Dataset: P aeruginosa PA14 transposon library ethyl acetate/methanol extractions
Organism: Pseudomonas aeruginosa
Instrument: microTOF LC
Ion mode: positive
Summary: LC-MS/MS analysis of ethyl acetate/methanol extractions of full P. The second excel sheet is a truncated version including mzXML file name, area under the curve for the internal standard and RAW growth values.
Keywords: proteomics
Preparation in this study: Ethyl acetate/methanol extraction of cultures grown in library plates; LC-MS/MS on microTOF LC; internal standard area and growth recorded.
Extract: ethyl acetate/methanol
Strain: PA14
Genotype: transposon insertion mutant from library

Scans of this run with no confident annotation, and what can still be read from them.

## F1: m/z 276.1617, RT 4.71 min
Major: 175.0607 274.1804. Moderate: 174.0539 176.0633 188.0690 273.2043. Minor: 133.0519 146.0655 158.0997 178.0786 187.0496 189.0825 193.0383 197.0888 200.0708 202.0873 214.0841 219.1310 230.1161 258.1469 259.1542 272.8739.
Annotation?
Ion formula probably C16H22NO3+.

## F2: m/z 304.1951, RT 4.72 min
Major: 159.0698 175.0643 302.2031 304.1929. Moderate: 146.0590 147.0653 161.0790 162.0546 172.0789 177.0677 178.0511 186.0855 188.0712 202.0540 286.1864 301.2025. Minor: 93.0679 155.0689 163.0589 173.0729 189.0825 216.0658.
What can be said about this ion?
Ion formula probably C18H26NO3+. This scan alone may not settle the call. Much of the strong signal is not assigned to this ion.

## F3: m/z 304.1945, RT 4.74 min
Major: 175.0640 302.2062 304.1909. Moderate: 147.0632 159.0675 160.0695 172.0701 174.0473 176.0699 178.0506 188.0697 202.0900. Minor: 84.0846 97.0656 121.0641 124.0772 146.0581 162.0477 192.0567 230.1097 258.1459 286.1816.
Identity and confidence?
Ion formula probably C18H26NO3+. This scan alone may not settle the call.

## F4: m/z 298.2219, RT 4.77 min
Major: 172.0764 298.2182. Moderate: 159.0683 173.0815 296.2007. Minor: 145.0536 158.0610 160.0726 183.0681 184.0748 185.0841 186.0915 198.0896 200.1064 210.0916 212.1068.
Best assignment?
Tentatively CCCCCCCCC=CCc1cc(=O)c2ccccc2[nH]1 or a related isomer (C20H27NO, [M+H]+). Confidence 0.52.
Peaks:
m/z 158.0610 C10H8NO+
m/z 172.0764 C11H10NO+
m/z 184.0748 C12H10NO+
m/z 186.0915 C12H12NO+
m/z 198.0896 C13H12NO+
m/z 298.2182 C20H28NO+ precursor
Chance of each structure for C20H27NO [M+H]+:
CCCCCCCCC=CCc1cc(=O)c2ccccc2[nH]1, p=0.52
2-[(E)-dec-1-enyl]-1-methylquinolin-4-one, CCCCCCCCC=Cc1cc(=O)c2ccccc2n1C, p=0.06
2-octyl-1-prop-1-enylquinolin-4-one, CC=Cn1c(CCCCCCCC)cc(=O)c2ccccc21, p=0.04
not listed, p=0.38

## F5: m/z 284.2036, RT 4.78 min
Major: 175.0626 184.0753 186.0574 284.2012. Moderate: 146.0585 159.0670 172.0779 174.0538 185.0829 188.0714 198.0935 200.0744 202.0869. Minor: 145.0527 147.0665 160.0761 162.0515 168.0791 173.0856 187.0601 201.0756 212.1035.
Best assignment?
Reads as calcium adduct ion (CaC13H30N3O+). Confidence 0.91.

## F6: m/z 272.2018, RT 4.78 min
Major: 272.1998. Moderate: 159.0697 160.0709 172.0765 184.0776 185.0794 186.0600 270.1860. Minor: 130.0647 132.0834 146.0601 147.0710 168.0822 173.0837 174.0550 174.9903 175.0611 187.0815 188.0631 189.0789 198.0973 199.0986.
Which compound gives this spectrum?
Ion formula probably C18H26NO+. This scan alone may not settle the call.

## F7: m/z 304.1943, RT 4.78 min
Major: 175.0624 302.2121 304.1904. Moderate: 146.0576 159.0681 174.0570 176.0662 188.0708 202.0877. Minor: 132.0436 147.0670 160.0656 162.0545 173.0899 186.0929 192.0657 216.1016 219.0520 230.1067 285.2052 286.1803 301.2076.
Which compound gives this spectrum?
Ion formula probably C18H26NO3+. Confidence 0.53.
Peaks:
m/z 132.0436 C8H6NO+
m/z 162.0545 C9H8NO2+
m/z 174.0570 C10H8NO2+
m/z 186.0929 C12H12NO+
m/z 188.0708 C11H10NO2+
m/z 192.0657 C10H10NO3+
m/z 202.0877 C12H12NO2+
m/z 216.1016 C13H14NO2+ (loss of C5H12O)
m/z 286.1803 C18H24NO2+ (loss of H2O)
m/z 304.1904 C18H26NO3+ precursor

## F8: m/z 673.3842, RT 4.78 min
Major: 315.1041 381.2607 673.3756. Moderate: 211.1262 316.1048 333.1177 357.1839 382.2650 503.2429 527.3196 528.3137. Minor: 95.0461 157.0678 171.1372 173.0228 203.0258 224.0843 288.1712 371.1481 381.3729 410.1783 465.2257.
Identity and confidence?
Ion formula probably C32H58NaO13+. This scan alone may not settle the call. Confidence 0.76.
Peaks:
m/z 95.0461 C4H8NaO+
m/z 171.1372 C10H19O2+
m/z 381.3729 C25H49O2+
m/z 465.2257 C19H38NaO11+
m/z 527.3196 C26H48NaO9+
m/z 673.3756 C32H58NaO13+ precursor
Chance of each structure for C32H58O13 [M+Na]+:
Rha-Rha-C10-C10, CCCCCCCC(CC(=O)O)OC(=O)CC(CCCCCCC)OC1OC(C)C(O)C(O)C1OC1OC(C)C(O)C(O)C1O, p=0.28
CCCCCCCC(CC(=O)O)OC(=O)CC(CCCCCCC)OC1OC(C)C(O)C(OC2OC(C)C(O)C(O)C2O)C1O, p=0.04
CC1OC(OC2C(OCCCCCCCCCC(=O)OCCCCCCCCCC(=O)O)OC(C)C(O)C2O)C(O)C(O)C1O, p=0.04
not listed, p=0.64

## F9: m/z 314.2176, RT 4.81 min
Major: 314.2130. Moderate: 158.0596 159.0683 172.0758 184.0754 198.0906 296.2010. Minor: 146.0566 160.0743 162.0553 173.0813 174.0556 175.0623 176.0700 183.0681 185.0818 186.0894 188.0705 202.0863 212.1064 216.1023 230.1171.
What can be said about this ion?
Reads as calcium adduct ion (CaC17H33NNa+). Confidence 0.66.

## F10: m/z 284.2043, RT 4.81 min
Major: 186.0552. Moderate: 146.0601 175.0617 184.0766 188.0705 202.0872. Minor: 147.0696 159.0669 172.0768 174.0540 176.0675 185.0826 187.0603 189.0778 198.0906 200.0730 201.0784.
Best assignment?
Ion formula probably C19H26NO+. This scan alone may not settle the call. Much of the strong signal is not assigned to this ion.

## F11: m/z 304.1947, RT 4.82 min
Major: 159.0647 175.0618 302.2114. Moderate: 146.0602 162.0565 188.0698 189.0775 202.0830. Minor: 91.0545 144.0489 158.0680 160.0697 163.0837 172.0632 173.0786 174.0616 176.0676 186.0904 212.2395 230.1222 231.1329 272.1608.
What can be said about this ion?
Composition C18H26NO3+; not identified further.

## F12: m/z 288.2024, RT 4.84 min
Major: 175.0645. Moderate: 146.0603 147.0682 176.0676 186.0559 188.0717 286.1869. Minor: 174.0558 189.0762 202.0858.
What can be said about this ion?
Reads as magnesium adduct ion (MgC14H29N2ONa+). Confidence 0.58.

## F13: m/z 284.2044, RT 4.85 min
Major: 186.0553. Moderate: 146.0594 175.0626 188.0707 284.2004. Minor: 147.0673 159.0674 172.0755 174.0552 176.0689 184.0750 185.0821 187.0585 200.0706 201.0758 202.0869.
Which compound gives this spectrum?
Ion formula probably C19H26NO+. This scan alone may not settle the call. Much of the strong signal is not assigned to this ion.

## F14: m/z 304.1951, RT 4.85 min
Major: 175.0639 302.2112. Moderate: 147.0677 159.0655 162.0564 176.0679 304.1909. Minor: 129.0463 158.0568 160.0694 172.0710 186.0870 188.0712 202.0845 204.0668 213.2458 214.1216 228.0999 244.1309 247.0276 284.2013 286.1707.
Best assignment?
Ion formula probably C18H26NO3+. This scan alone may not settle the call. Much of the strong signal is not assigned to this ion.

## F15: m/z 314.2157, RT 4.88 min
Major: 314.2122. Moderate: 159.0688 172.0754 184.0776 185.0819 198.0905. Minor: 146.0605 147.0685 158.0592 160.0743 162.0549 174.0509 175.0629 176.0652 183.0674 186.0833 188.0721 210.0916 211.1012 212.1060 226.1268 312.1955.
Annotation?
Ion formula probably C20H28NO2+. Confidence 0.53.
Peaks:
m/z 146.0605 C9H8NO+
m/z 158.0592 C10H8NO+
m/z 162.0549 C9H8NO2+
m/z 172.0754 C11H10NO+
m/z 184.0776 C12H10NO+
m/z 188.0721 C11H10NO2+
m/z 198.0905 C13H12NO+
m/z 212.1060 C14H14NO+
m/z 314.2122 C20H28NO2+ precursor

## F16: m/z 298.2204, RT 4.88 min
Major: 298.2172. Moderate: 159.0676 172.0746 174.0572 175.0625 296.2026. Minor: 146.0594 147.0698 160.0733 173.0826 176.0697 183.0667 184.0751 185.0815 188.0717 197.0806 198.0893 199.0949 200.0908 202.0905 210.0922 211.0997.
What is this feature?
Ion formula probably C20H28NO+. This scan alone may not settle the call. Confidence 0.73.
Peaks:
m/z 146.0594 C9H8NO+
m/z 172.0746 C11H10NO+
m/z 184.0751 C12H10NO+
m/z 198.0893 C13H12NO+
m/z 298.2172 C20H28NO+ precursor

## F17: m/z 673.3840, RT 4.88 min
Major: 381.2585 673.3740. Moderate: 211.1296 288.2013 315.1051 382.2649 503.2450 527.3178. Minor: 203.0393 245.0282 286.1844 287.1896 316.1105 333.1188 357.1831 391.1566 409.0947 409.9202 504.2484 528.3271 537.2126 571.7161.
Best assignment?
Tentatively Rha-Rha-C10-C10, CCCCCCCC(CC(=O)O)OC(=O)CC(CCCCCCC)OC1OC(C)C(O)C(O)C1OC1OC(C)C(O)C(O)C1O or a related isomer (C32H58O13, [M+Na]+). Confidence 0.62.
Peaks:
m/z 203.0393 C4H11O9+
m/z 211.1296 C10H20NaO3+
m/z 381.2585 C20H38NaO5+
m/z 527.3178 C26H48NaO9+
m/z 673.3740 C32H58NaO13+ precursor
Chance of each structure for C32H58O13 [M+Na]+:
Rha-Rha-C10-C10, CCCCCCCC(CC(=O)O)OC(=O)CC(CCCCCCC)OC1OC(C)C(O)C(O)C1OC1OC(C)C(O)C(O)C1O, p=0.62
CCCCCCCC(CC(=O)O)OC(=O)CC(CCCCCCC)OC1OC(C)C(O)C(OC2OC(C)C(O)C(O)C2O)C1O, p=0.06
CCCCCCCC(CC(=O)O)OC(=O)CC(CCCCCCC)OC1(OC2OC(C)C(O)C(O)C2O)COC(C)C(O)C1O, p=0.05
CCCCCC(C)C(CC(=O)O)OC(=O)CC(OC1OC(C)C(O)C(O)C1OC1OC(C)C(O)C(O)C1O)C(C)CCCCC, p=0.04
not listed, p=0.23

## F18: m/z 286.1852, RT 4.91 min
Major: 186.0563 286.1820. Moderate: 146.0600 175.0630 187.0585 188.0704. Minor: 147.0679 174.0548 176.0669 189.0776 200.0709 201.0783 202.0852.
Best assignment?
Reads as calcium adduct ion (CaC15H29NNa+). Confidence 0.79.

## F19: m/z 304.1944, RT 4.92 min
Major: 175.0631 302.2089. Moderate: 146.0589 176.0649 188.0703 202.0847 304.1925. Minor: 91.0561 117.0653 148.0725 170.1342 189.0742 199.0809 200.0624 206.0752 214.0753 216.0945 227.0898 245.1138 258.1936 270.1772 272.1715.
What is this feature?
Ion formula probably C18H26NO3+. This scan alone may not settle the call. Confidence 0.59.
Peaks:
m/z 91.0561 C7H7+
m/z 146.0589 C9H8NO+
m/z 188.0703 C11H10NO2+
m/z 202.0847 C12H12NO2+
m/z 304.1925 C18H26NO3+ precursor

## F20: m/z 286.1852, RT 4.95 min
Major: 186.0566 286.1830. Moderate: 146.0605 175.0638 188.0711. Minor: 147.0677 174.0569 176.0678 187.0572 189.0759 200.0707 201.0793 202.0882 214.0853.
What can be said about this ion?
Reads as calcium adduct ion (CaC15H29NNa+). Confidence 0.79.

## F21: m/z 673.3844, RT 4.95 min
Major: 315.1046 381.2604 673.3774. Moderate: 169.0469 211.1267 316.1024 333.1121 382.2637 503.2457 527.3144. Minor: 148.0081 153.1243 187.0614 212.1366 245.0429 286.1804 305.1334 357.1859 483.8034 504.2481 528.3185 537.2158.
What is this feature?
Tentatively Rha-Rha-C10-C10, CCCCCCCC(CC(=O)O)OC(=O)CC(CCCCCCC)OC1OC(C)C(O)C(O)C1OC1OC(C)C(O)C(O)C1O or a related isomer (C32H58O13, [M+Na]+). Confidence 0.64.
Peaks:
m/z 153.1243 C8H18NaO+
m/z 169.0469 C6H10NaO4+
m/z 187.0614 C8H11O5+
m/z 527.3144 C26H48NaO9+
m/z 673.3774 C32H58NaO13+ precursor
Chance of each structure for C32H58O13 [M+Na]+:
Rha-Rha-C10-C10, CCCCCCCC(CC(=O)O)OC(=O)CC(CCCCCCC)OC1OC(C)C(O)C(O)C1OC1OC(C)C(O)C(O)C1O, p=0.64
CCCCCCCC(CC(=O)O)OC(=O)CC(CCCCCCC)OC1OC(C)C(O)C(OC2OC(C)C(O)C(O)C2O)C1O, p=0.06
CCCCCCCC(CC(=O)O)OC(=O)CC(CCCCCCC)OC1(OC2OC(C)C(O)C(O)C2O)COC(C)C(O)C1O, p=0.05
CCCCCC(C)C(CC(=O)O)OC(=O)CC(OC1OC(C)C(O)C(O)C1OC1OC(C)C(O)C(O)C1O)C(C)CCCCC, p=0.04
not listed, p=0.21

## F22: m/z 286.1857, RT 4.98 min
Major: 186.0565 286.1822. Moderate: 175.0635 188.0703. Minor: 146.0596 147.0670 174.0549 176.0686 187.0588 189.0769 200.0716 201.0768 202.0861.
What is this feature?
Reads as calcium adduct ion (CaC15H29NNa+). Confidence 0.79.
